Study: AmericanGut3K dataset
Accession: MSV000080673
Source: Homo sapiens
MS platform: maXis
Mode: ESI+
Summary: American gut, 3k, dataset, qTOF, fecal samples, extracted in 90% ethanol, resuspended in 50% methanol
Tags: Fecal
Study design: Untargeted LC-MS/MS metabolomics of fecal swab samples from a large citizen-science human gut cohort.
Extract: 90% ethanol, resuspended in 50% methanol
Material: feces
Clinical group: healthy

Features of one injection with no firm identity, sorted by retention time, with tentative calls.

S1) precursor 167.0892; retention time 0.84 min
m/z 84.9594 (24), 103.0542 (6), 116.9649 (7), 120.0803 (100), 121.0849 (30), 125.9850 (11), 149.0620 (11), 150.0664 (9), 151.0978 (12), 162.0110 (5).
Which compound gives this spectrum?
Likely Phenylalanine, NC(Cc1ccccc1)C(=O)O (C9H11NO2, [M+H]+). What was isolated is the M+1 isotope of that ion.

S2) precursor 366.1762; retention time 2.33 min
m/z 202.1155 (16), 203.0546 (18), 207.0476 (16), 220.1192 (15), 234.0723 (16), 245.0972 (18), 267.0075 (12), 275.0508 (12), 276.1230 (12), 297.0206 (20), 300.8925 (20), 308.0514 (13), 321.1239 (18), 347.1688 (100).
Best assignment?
Losses from the precursor: C6H10O4 to 220.1192. No formula scored well. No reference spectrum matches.

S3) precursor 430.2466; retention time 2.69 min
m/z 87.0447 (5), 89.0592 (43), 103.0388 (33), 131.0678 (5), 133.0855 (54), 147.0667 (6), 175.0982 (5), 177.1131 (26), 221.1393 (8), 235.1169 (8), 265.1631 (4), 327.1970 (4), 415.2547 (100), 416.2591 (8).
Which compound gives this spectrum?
Fragments with one fitting formula: 103.0388 C4H7O3+, 89.0592 C4H9O2+. Possible markers: 89.0592 (polyethylene glycol unit). No formula scored well. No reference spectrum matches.

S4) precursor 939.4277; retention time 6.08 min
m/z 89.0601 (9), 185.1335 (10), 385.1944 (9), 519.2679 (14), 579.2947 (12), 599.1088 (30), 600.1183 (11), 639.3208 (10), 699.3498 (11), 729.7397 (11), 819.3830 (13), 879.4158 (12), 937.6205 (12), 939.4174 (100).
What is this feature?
Fragments with one fitting formula: 89.0601 C4H9O2+. Possible markers: 89.0601 (polyethylene glycol unit). No formula scored well. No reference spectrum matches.
